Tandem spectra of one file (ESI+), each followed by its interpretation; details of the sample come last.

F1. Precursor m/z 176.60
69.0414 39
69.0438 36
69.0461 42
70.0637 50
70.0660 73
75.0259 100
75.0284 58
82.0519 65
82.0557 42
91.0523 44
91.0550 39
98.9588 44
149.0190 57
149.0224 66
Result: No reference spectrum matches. No confident formula. RT = 1009 s

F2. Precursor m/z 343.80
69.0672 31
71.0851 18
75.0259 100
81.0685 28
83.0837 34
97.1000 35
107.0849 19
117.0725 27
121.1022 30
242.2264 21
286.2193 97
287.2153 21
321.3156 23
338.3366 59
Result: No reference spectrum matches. No confident formula. Fragments with one fitting formula: 71.0851 C5H11+. RT = 1009 s

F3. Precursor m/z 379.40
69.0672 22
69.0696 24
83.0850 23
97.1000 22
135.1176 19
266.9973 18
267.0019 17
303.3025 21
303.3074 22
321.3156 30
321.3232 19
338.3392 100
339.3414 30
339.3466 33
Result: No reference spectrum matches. No confident formula. Fragments with one fitting formula: 69.0696 C5H9+. RT = 1010 s

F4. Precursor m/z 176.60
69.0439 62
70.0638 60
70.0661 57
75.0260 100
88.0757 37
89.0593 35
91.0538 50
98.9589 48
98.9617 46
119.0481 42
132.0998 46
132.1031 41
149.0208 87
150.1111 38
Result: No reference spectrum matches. No confident formula. RT = 1010 s

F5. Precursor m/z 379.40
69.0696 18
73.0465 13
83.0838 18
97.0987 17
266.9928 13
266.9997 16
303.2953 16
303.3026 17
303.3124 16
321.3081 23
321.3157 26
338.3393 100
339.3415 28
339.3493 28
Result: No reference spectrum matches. No confident formula. Fragments with one fitting formula: 69.0696 C5H9+. RT = 1010 s

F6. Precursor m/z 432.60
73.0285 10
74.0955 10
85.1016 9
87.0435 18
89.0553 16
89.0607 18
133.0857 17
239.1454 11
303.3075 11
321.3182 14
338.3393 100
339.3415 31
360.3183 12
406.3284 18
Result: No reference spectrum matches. No confident formula. Fragments with one fitting formula: 133.0857 C6H13O3+, 85.1016 C6H13+, 73.0285 C3H5O2+. Commonly read as 133.0857 (polyethylene glycol unit), though other structures fit. RT = 1010 s

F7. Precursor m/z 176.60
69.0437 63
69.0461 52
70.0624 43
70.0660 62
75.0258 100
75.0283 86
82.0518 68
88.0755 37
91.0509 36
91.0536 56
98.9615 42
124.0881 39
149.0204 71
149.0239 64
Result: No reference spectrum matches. No confident formula. RT = 1011 s

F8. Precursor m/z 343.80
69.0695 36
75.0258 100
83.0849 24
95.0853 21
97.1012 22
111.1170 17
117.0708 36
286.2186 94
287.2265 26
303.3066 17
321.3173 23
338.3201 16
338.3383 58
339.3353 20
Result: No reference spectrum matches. No confident formula. Fragments with one fitting formula: 111.1170 C8H15+, 97.1012 C7H13+, 95.0853 C7H11+, 69.0695 C5H9+. RT = 1011 s

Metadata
Run type: blank
Method: in-house method, reversed-phase LC-HRMS
